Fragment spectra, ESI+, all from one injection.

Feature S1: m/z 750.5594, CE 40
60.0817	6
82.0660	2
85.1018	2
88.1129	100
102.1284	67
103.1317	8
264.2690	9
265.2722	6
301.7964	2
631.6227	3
Formula candidates: C47H77NO4P+, score 0.09. By mass alone: 102.1284 C6H16N+, 88.1129 C5H14N+, 60.0817 C3H10N+. The spectrum may be mixed. RT 7.8 min.

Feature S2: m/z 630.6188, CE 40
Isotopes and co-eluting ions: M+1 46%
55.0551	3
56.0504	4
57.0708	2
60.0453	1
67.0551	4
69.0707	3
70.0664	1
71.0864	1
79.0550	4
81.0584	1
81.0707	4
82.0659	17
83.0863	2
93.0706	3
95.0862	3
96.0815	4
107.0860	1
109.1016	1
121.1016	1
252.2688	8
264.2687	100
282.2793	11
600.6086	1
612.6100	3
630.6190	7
Composition C42H80NO2+; not identified further. RT 7.8 min.

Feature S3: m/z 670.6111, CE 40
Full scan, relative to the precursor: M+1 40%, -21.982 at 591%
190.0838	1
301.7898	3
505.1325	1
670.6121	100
Composition C42H81NNaO3+; not identified further. This ion alone may not settle the call. RT 7.8 min.

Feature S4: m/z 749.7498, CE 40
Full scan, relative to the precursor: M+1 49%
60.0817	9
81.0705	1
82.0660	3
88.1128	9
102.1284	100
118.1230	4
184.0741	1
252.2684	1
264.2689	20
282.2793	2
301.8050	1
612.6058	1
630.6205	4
Formula candidates: C48H97N2O3+, score 0.71. Top candidate: [M+H]+ of C48H96N2O3. Under C48H97N2O3+: assigned ions: 118.1230 C6H16NO+, 102.1284 C6H16N+, 88.1128 C5H14N+, 60.0817 C3H10N+. RT 7.8 min.

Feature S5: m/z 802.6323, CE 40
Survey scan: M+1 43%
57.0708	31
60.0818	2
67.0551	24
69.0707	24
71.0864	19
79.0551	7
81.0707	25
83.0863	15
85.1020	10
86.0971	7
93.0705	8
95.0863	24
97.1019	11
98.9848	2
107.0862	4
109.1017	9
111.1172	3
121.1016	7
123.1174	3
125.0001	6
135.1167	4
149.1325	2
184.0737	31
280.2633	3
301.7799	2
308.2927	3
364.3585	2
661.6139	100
Composition C45H89NO8P+; not identified further. Class: Glycerophospholipids. Estimated probability 1.00. RT 7.8 min.
Peak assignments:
  57.0708 = C4H9+
  67.0551 = C5H7+
  69.0707 = C5H9+
  71.0864 = C5H11+
  79.0551 = C6H7+
  81.0707 = C6H9+
  83.0863 = C6H11+
  85.1020 = C6H13+
  86.0971 = C5H12N+
  93.0705 = C7H9+
  95.0863 = C7H11+
  97.1019 = C7H13+
  107.0862 = C8H11+
  109.1017 = C8H13+
  121.1016 = C9H13+
  125.0001 = C2H6O4P+
  135.1167 = C10H15+
  184.0737 = C5H15NO4P+

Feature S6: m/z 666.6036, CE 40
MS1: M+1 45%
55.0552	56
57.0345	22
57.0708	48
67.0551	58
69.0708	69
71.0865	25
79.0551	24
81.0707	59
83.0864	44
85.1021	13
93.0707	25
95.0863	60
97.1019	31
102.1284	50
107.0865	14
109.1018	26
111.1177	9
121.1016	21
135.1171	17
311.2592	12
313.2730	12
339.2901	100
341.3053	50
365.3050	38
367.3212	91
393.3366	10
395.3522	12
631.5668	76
Best ion formula, uncertain: C41H80NO5+. Class: Glycerolipids. Estimated probability 0.89. RT 7.8 min.
Peak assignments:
  55.0552 = C4H7+
  57.0345 = C3H5O+
  57.0708 = C4H9+
  67.0551 = C5H7+
  69.0708 = C5H9+
  71.0865 = C5H11+
  79.0551 = C6H7+
  81.0707 = C6H9+
  83.0864 = C6H11+
  85.1021 = C6H13+
  93.0707 = C7H9+
  95.0863 = C7H11+
  97.1019 = C7H13+
  107.0865 = C8H11+
  109.1018 = C8H13+
  111.1177 = C8H15+
  121.1016 = C9H13+
  135.1171 = C10H15+
  311.2592 = C19H35O3+

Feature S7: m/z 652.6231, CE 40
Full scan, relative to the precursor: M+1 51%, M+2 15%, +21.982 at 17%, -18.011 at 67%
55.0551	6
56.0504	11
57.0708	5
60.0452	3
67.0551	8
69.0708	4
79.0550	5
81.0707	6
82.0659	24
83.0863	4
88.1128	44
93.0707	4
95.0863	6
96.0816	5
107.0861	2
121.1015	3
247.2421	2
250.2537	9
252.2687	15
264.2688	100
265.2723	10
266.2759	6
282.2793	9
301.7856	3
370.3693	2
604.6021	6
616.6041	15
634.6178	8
Composition C41H82NO4+; not identified further. RT 7.8 min.

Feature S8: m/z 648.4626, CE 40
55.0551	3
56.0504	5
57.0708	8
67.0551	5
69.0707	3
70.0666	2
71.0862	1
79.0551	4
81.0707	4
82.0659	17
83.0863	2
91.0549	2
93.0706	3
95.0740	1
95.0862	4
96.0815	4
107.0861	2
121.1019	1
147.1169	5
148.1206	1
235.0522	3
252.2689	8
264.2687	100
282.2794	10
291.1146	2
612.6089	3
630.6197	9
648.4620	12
Composition C42H64O3P+; not identified further. The selected precursor is its M+1 isotope peak. The spectrum may be mixed. RT 7.7 min.

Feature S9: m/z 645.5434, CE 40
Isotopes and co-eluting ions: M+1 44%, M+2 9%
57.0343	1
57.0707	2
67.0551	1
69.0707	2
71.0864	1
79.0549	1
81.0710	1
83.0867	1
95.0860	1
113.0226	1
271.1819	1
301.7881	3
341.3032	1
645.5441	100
Composition C39H74NaO5+; not identified further. Class: Glycerolipids. Estimated probability 0.94. RT 7.7 min.
Peak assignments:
  57.0343 = C3H5O+
  57.0707 = C4H9+
  67.0551 = C5H7+
  69.0707 = C5H9+
  71.0864 = C5H11+
  79.0549 = C6H7+
  81.0710 = C6H9+
  83.0867 = C6H11+
  95.0860 = C7H11+
  113.0226 = C3H6NaO3+
  645.5441 = C39H74NaO5+ precursor

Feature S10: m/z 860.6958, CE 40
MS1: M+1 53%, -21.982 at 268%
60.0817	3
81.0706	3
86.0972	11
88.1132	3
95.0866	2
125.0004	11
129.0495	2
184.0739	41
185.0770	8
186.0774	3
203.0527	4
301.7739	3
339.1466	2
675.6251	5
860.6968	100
By mass alone: 95.0866 C7H11+, 88.1132 C5H14N+, 86.0972 C5H12N+, 81.0706 C6H9+, 60.0817 C3H10N+. RT 7.7 min.

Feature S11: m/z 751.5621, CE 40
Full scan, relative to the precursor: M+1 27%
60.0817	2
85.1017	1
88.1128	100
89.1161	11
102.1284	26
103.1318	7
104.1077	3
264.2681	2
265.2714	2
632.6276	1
Formula candidates: C46H75N2O6+, score 0.15. By mass alone: 102.1284 C6H16N+, 88.1128 C5H14N+. RT 7.8 min.

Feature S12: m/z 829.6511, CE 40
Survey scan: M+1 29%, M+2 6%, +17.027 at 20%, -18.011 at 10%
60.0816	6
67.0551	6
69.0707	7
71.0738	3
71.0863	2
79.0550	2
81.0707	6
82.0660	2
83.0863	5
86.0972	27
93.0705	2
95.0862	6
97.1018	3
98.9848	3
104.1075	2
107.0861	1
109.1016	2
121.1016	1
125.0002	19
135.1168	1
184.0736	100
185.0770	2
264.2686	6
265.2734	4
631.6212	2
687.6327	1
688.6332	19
Composition C47H91NO8P+; not identified further. Class: Glycerophospholipids. The selected precursor is its M+1 isotope peak. Estimated probability 0.96. RT 7.7 min.

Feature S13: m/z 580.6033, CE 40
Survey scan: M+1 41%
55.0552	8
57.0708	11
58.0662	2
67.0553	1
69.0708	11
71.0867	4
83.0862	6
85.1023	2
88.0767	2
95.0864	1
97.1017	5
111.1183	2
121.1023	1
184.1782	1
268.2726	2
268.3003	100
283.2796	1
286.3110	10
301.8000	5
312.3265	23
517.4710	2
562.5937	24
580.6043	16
Composition C38H78NO2+; not identified further. RT 7.8 min.

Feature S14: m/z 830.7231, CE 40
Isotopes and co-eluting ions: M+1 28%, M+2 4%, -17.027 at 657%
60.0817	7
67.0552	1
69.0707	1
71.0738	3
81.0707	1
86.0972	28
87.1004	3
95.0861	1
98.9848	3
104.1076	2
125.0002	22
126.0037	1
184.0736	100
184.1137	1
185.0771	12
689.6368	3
By mass alone: 86.0972 C5H12N+, 60.0817 C3H10N+. RT 7.8 min.

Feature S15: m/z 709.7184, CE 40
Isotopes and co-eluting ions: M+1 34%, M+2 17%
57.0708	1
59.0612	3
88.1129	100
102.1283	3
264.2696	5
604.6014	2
Formula candidates: C45H93N2O3+, score 0.54. Top candidate: [M+H]+ of C45H92N2O3. Under C45H93N2O3+: fragments: 264.2696 C18H34N+, 88.1129 C5H14N+. RT 7.8 min.

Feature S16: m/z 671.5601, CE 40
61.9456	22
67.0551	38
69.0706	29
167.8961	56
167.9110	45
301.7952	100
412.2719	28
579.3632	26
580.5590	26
Best ion formula, uncertain: C41H76NaO5+. This ion alone may not settle the call. The spectrum may be mixed. RT 7.8 min.

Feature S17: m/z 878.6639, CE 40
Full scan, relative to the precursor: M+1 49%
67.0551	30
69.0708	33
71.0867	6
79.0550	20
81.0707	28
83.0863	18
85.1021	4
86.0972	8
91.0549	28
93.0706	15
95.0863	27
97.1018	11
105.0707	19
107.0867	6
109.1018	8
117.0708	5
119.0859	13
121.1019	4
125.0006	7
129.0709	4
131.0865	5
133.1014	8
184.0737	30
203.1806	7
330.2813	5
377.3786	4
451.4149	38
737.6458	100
Composition C51H93NO8P+; not identified further. Class: Glycerophospholipids. Estimated probability 0.97. RT 7.8 min.
Peak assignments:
  67.0551 = C5H7+
  69.0708 = C5H9+
  71.0867 = C5H11+
  79.0550 = C6H7+
  81.0707 = C6H9+
  83.0863 = C6H11+
  86.0972 = C5H12N+
  91.0549 = C7H7+
  93.0706 = C7H9+
  95.0863 = C7H11+
  97.1018 = C7H13+
  105.0707 = C8H9+
  107.0867 = C8H11+
  109.1018 = C8H13+
  117.0708 = C9H9+
  119.0859 = C9H11+
  125.0006 = C2H6O4P+
  129.0709 = C10H9+
  131.0865 = C10H11+
  133.1014 = C10H13+
  184.0737 = C5H15NO4P+
  203.1806 = C15H23+
  330.2813 = C22H36NO+

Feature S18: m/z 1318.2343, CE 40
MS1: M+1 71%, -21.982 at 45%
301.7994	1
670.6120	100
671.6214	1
Composition C84H162N2NaO6+; not identified further. This ion alone may not settle the call. Much of the strong signal is not assigned to this ion. RT 7.8 min.

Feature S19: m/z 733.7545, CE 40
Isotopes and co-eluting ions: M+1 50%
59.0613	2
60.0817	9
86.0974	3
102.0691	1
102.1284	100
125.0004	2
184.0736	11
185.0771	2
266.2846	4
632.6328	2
Formula candidates: C48H97N2O2+, score 0.84. Top candidate: [M+H]+ of C48H96N2O2. Under C48H97N2O2+: fragments: 102.1284 C6H16N+, 60.0817 C3H10N+. RT 7.8 min.

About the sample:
Organism: Homo sapiens; Rickettsia parkeri
Instrument: Thermo Q Exactive HF hybrid Orbitrap
Strain: A549
Time: 4 days
Treatment: Rickettsia parkeri infection
Material: A549 cells
Title: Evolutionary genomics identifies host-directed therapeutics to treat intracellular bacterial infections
